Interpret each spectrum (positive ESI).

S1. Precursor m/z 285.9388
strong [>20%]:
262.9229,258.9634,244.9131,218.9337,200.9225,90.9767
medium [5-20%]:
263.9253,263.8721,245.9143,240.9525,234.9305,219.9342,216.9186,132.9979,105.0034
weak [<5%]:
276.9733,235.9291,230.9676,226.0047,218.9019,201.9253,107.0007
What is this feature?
Likely inorganic or metal-containing ion. tR 0.6 min.

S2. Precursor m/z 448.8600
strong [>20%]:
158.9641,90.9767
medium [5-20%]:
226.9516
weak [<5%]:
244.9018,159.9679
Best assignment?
Likely inorganic or metal-containing ion. tR 0.6 min.

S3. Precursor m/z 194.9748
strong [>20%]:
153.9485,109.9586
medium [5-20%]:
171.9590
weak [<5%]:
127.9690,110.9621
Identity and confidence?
Likely inorganic or metal-containing ion. tR 0.6 min.

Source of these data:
Acquired on: Q Exactive
Sample: method: positive mode; run type: blank
Project: Marine DOM Hawaii K-Bay Survey
